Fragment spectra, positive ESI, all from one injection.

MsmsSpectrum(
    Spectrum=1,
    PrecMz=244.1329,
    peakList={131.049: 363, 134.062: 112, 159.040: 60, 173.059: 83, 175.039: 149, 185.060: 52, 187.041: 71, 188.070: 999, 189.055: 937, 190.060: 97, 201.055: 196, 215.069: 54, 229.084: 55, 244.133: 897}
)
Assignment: Likely formula C15H17NO2 ([M+H]+, ion C15H18NO2+). RT 457 s.

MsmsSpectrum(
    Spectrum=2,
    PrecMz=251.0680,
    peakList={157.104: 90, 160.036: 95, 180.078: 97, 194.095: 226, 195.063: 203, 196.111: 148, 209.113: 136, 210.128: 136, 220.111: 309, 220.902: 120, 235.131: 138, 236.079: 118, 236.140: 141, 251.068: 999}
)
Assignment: Ion formula C14H12NaO3+; adduct and structure open. This ion alone may not settle the call. RT 455 s.

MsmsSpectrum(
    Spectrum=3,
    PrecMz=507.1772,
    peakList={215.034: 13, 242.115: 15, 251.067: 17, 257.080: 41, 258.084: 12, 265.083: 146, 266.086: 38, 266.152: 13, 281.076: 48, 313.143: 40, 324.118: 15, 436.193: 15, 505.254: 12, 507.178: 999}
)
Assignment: Tentative composition C30H28NaO6+. This scan alone may not settle the call. (p = 0.84). RT 499 s.
Fragment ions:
215.034 C12H7O4+
242.115 C12H18O5+•
251.067 C14H12NaO3+
257.080 C15H13O4+
265.083 C15H14NaO3+
313.143 C19H21O4+
507.178 C30H28NaO6+ precursor

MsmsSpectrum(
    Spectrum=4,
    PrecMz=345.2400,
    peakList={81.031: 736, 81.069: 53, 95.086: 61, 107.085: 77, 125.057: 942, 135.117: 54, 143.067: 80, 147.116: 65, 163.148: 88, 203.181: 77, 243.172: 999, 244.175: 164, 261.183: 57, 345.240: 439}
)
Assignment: Likely formula C20H34O3 ([M+Na]+, ion C20H34NaO3+). (p = 0.85). RT 471 s.
Fragment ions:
81.031 C3H6NaO+
81.069 C6H9+
107.085 C8H11+
125.057 C5H10NaO2+
135.117 C10H15+
143.067 C5H12NaO3+
147.116 C11H15+
163.148 C12H19+
243.172 C15H24NaO+
261.183 C15H26NaO2+ loss of C5H8O
345.240 C20H34NaO3+ precursor
Ranked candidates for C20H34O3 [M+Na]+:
CC(C)CC(=O)OC1CC2(C)OC(C)(C)C1CC1C(C)CCC12 11%
CC1=CCC2(C)CCC(O)(C(C)C)C2C(OC(=O)CC(C)C)C1 5%
CCC(C)C(=O)OC(C)(C)C12CC3CC(C1)C(C(C)(C)O)(C3)C2 4%
other 80%

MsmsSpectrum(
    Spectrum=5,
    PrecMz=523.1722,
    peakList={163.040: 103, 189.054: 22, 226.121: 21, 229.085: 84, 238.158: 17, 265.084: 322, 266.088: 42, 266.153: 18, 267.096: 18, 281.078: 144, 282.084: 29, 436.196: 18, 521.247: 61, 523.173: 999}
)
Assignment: Tentative composition C30H28NaO7+. (p = 0.51). RT 491 s.
Fragment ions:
163.040 C9H7O3+
189.054 C11H9O3+
229.085 C14H13O3+
265.084 C15H14NaO3+
281.078 C15H14NaO4+
523.173 C30H28NaO7+ precursor

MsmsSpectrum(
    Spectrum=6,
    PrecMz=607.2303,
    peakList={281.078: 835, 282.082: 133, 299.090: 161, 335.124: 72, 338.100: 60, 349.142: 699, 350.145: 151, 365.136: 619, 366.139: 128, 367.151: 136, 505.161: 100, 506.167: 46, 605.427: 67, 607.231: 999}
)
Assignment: Tentative composition C35H36NaO8+. (p = 0.53). RT 495 s.
Fragment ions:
281.078 C15H14NaO4+
299.090 C17H15O5+
335.124 C19H20NaO4+
349.142 C22H21O4+
365.136 C20H22NaO5+
367.151 C20H24NaO5+
505.161 C30H26NaO6+
607.231 C35H36NaO8+ precursor

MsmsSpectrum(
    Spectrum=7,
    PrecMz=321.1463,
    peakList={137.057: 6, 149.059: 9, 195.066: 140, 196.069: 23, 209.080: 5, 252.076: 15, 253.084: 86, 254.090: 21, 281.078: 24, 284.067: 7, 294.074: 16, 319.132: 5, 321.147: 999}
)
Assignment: Tentative composition C19H22NaO3+. RT 484 s.

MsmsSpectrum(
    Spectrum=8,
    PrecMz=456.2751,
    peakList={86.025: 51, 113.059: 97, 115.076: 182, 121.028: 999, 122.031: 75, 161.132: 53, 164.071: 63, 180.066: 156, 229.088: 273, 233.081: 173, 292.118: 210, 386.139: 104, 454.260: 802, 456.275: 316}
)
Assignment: Fragments with one fitting formula: 161.132 C12H17+, 115.076 C6H11O2+. RT 469 s.

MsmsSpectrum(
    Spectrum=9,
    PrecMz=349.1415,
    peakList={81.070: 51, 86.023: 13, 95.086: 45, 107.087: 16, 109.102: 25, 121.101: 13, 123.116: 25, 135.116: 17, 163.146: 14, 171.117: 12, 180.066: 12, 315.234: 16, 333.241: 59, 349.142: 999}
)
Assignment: Likely formula C20H22O4 ([M+Na]+, ion C20H22NaO4+). This ion alone may not settle the call. (p = 0.90). RT 479 s.
Fragment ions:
81.070 C6H9+
95.086 C7H11+
109.102 C8H13+
121.101 C9H13+
123.116 C9H15+
135.116 C10H15+
171.117 C13H15+
349.142 C20H22NaO4+ precursor

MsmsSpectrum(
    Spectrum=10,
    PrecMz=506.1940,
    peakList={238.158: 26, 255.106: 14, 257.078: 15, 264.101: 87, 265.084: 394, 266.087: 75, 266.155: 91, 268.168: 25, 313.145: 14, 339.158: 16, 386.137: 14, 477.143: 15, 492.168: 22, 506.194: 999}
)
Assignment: Tentative composition C30H29NNaO5+. RT 482 s.

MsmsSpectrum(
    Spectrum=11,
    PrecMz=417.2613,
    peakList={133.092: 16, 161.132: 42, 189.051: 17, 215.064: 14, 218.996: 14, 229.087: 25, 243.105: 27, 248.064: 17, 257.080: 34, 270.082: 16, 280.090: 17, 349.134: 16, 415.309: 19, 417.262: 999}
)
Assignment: Tentative composition C23H38NaO5+. This scan alone may not settle the call. RT 490 s.

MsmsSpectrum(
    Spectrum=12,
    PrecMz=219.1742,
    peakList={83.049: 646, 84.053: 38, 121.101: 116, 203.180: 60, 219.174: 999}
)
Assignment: Ion formula C15H23O+; adduct and structure open. Likely class: Prenol lipids. This scan alone may not settle the call. (p = 0.98). RT 486 s.
Fragment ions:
83.049 C5H7O+
121.101 C9H13+ loss of C6H10O
219.174 C15H23O+ precursor

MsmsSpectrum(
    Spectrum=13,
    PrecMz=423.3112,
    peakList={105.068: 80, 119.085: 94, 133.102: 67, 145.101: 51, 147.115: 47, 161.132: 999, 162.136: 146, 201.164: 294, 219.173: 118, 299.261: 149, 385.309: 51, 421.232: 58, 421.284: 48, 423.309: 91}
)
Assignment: Tentative composition C25H43O5+. (p = 0.68). RT 468 s.
Fragment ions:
119.085 C9H11+
133.102 C10H13+
145.101 C11H13+
161.132 C12H17+
201.164 C15H21+
219.173 C15H23O+
423.309 C25H43O5+ precursor

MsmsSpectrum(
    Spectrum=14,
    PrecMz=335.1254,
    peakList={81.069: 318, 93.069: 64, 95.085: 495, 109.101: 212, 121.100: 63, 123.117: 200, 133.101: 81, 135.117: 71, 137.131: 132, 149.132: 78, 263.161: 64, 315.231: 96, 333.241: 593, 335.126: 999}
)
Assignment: Likely formula C19H20O4 ([M+Na]+, ion C19H20NaO4+). This ion alone may not settle the call. (p = 0.76). RT 447 s.
Fragment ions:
81.069 C6H9+
93.069 C7H9+
95.085 C7H11+
109.101 C8H13+
121.100 C9H13+
123.117 C9H15+
133.101 C10H13+
135.117 C10H15+
149.132 C11H17+
335.126 C19H20NaO4+ precursor

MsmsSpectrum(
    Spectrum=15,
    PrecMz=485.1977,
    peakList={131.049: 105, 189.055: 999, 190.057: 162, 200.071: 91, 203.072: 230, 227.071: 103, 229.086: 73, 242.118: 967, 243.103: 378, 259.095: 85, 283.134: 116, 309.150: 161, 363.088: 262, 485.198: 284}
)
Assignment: Tentative composition C30H29O6+. This scan alone may not settle the call. RT 494 s.

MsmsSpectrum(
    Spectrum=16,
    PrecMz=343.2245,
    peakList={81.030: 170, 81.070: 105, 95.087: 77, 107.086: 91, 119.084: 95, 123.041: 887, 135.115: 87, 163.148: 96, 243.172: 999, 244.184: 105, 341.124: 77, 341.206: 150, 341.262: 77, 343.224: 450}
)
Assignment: Likely formula C20H32O3 ([M+Na]+, ion C20H32NaO3+). Likely class: Prenol lipids. (p = 0.90). RT 462 s.
Fragment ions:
81.030 C3H6NaO+
81.070 C6H9+
107.086 C8H11+
119.084 C9H11+
123.041 C5H8NaO2+
163.148 C12H19+
243.172 C15H24NaO+
343.224 C20H32NaO3+ precursor

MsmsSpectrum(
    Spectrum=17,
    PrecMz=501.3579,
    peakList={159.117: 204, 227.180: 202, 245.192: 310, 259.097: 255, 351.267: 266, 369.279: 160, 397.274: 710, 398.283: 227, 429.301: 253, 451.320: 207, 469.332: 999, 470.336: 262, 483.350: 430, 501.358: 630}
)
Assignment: Likely formula C31H48O5 ([M+H]+, ion C31H49O5+). (p = 0.86). RT 497 s.
Fragment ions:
159.117 C12H15+
259.097 C15H15O4+
351.267 C25H35O+
369.279 C25H37O2+
397.274 C26H37O3+
451.320 C30H43O3+ loss of CH6O2
469.332 C30H45O4+ loss of CH4O
501.358 C31H49O5+ precursor

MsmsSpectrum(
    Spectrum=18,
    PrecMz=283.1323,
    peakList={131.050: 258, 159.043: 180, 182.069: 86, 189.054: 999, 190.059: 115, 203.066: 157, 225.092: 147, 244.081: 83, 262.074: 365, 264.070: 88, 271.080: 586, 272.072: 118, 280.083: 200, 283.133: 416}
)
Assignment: Tentative composition C18H19O3+. May be an in-source fragment. RT 466 s.

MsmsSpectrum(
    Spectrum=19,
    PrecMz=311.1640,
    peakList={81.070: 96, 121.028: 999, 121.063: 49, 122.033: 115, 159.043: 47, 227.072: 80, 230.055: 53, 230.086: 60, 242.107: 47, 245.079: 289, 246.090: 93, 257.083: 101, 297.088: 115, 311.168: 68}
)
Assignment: Tentative composition C20H23O3+. (p = 0.88). RT 491 s.
Fragment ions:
81.070 C6H9+
121.028 C7H5O2+
159.043 C10H7O2+

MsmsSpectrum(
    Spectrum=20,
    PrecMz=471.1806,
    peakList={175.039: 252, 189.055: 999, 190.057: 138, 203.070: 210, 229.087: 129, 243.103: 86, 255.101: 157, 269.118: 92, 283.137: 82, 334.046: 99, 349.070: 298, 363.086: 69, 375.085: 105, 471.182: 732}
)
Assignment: No confident match or formula. RT 463 s.

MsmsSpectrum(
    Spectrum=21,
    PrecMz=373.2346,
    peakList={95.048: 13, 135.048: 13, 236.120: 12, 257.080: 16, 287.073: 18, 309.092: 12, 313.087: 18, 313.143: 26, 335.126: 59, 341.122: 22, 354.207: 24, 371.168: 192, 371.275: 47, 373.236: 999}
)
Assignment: Tentative composition C21H34NaO4+. RT 448 s.

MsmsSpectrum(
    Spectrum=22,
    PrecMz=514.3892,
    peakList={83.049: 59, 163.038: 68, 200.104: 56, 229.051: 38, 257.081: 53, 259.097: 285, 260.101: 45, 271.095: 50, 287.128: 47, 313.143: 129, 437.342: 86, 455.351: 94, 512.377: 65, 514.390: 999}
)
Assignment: Tentative composition C32H52NO4+. This scan alone may not settle the call. RT 490 s.

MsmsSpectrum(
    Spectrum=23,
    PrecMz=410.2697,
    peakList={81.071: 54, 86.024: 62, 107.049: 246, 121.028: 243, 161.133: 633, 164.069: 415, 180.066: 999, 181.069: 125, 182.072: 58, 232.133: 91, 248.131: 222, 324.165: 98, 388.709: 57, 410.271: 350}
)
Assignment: Fragments with one fitting formula: 107.049 C7H7O+, 86.024 C3H4NO2+. RT 487 s.

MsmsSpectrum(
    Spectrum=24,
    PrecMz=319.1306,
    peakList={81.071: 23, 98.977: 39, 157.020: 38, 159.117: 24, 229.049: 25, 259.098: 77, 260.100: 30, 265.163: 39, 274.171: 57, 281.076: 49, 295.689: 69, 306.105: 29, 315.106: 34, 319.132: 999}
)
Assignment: Fragments with one fitting formula: 159.117 C12H15+. RT 468 s.

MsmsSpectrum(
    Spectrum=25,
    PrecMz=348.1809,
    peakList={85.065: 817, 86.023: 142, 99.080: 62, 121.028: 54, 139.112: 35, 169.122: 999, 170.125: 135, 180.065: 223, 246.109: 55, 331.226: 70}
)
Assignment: Likely formula C19H25NO5 ([M+H]+, ion C19H26NO5+). (p = 0.72). RT 458 s.
Fragment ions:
85.065 C5H9O+
86.023 C3H4NO2+
99.080 C6H11O+
121.028 C7H5O2+
169.122 C10H17O2+
180.065 C9H10NO3+

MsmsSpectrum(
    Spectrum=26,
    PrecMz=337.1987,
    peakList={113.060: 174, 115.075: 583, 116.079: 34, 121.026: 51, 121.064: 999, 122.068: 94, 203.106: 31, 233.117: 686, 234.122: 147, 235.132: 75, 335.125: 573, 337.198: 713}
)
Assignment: Fragments with one fitting formula: 121.064 C8H9O+, 115.075 C6H11O2+, 113.060 C6H9O2+. RT 460 s.

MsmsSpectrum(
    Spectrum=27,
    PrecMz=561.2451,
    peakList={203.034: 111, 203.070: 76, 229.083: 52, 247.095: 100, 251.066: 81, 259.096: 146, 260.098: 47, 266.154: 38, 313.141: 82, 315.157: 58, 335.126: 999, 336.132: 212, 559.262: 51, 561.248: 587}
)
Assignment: Tentative composition C31H38NaO8+. This scan alone may not settle the call. (p = 0.81). RT 448 s.
Fragment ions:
203.034 C11H7O4+
203.070 C12H11O3+
229.083 C12H14NaO3+
259.096 C15H15O4+
313.141 C17H22NaO4+
315.157 C19H23O4+
335.126 C19H20NaO4+
336.132 C19H21NaO4+•
561.248 C31H38NaO8+ precursor

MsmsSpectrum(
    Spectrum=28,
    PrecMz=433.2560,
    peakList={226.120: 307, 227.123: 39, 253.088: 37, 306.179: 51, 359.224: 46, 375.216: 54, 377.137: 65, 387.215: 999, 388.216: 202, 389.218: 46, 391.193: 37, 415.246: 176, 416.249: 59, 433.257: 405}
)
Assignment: Likely formula C23H38O6 ([M+Na]+, ion C23H38NaO6+). (p = 0.84). RT 447 s.
Fragment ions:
226.120 C12H18O4+•
387.215 C21H32NaO5+ loss of C2H6O
415.246 C23H36NaO5+ loss of H2O
433.257 C23H38NaO6+ precursor
Ranked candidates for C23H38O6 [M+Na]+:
CCCCCC(O)C=CC1C(CCCCCCC(=O)O)=C(C(=O)OCC)CC1O 10%
other 90%

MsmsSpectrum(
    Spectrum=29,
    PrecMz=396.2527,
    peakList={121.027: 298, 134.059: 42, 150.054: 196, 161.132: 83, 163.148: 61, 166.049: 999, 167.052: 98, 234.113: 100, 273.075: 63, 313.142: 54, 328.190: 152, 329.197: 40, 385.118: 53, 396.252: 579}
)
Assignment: Tentative composition C25H34NO3+. (p = 0.89). RT 501 s.
Fragment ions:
121.027 C7H5O2+
134.059 C8H8NO+
150.054 C8H8NO2+
161.132 C12H17+
163.148 C12H19+
166.049 C8H8NO3+
234.113 C13H16NO3+
328.190 C20H26NO3+ loss of C5H8
396.252 C25H34NO3+ precursor

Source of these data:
Sample origin: Citrus sinensis
Mass spectrometer: maXis 4G
Preparation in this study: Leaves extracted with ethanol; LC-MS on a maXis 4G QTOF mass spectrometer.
Extract: ethanol
Material: leaf
Method: maXis 4G LC-MS
Study: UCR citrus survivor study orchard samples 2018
